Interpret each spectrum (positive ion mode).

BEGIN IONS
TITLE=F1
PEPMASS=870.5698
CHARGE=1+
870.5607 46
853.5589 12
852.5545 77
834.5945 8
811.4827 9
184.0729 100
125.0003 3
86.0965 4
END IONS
Fragments: 852.5545 C50H79NO8P+, 811.4827 C47H72O9P+, 184.0729 C5H15NO4P+, 86.0965 C5H12N+. Likely the lipid PC 42:10;O (C50H80NO9P, [M+H]+). Estimated probability 0.81.

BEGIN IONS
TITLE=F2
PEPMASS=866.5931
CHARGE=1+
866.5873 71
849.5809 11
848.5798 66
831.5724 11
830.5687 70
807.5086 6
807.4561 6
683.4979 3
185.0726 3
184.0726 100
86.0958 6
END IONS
Peaks explained: 848.5798 C48H83NO9P+, 830.5687 C48H81NO8P+, 184.0726 C5H15NO4P+, 86.0958 C5H12N+. Likely formula C48H84NO10P ([M+H]+, ion C48H85NO10P+). Likely class: Glycerophospholipids. Estimated probability 0.77.

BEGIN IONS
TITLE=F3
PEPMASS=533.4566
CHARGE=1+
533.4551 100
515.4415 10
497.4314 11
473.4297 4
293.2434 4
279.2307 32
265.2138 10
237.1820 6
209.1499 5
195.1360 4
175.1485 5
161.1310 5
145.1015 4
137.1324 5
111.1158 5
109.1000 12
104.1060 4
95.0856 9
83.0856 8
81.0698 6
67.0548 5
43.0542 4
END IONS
Tentative composition C34H61O4+. A better scan would help confirm this. Estimated probability 0.80.

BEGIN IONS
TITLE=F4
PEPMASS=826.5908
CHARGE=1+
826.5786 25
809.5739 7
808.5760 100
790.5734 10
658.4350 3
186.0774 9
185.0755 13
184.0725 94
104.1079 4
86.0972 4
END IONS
Tentative composition C46H85NO9P+. A better scan would help confirm this.

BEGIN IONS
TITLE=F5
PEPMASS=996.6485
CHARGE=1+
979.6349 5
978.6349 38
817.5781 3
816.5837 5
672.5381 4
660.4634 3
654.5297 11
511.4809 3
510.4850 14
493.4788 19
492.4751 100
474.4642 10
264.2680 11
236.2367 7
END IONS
Main product ions: 978.6349 C50H92NO17+, 492.4751 C32H62NO2+. Likely formula C50H93NO18 ([M+H]+, ion C50H94NO18+). Likely class: Sphingolipids. Estimated probability 0.89.
Candidates for C50H93NO18 [M+H]+, with the chance of each: CCCCCCCCCCCC=CC(O)C(COC1OC(CO)C(OC2OC(CO)C(OC3OC(CO)C(O)C(O)C3O)C(O)C2O)C(O)C1O)NC(=O)CCCCCCCCCCCCCCC, p=30%; CCCCCCCCCCCCCC=CC(O)C(COC1OC(CO)C(OC2OC(CO)C(OC3OC(CO)C(O)C(O)C3O)C(O)C2O)C(O)C1O)NC(=O)CCCCCCCCCCCCC, p=3%; none of these, p=67%

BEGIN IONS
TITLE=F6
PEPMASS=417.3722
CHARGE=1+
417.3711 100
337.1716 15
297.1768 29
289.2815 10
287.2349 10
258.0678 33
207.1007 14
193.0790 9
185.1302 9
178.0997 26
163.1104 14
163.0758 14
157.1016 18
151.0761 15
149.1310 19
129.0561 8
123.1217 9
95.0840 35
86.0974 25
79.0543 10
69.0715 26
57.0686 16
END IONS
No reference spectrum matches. No confident formula. By mass alone: 157.1016 C12H13+, 86.0974 C5H12N+, 79.0543 C6H7+, 57.0686 C4H9+.

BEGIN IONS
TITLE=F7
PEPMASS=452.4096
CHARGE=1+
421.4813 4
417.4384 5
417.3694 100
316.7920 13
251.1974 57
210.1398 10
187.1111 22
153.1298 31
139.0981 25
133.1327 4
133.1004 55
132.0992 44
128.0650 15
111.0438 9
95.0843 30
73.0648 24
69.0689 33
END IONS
Composition C28H54NO3+; not identified further. A better scan would help confirm this. Estimated probability 0.97.

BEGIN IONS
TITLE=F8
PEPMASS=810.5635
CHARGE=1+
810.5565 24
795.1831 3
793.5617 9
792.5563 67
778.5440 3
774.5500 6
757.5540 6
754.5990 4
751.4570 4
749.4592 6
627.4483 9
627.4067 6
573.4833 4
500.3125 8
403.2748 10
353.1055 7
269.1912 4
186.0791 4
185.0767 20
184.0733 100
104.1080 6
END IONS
Main product ions: 792.5563 C45H79NO8P+, 500.3125 C26H47NO6P+, 269.1912 C19H25O+, 184.0733 C5H15NO4P+, 104.1080 C5H14NO+. Tentative composition C45H81NO9P+.

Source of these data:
Species: Homo sapiens
Instrument: 6545 Q-TOF LC/MS
Title: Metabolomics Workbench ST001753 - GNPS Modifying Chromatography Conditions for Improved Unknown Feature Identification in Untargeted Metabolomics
Tags: GNPS
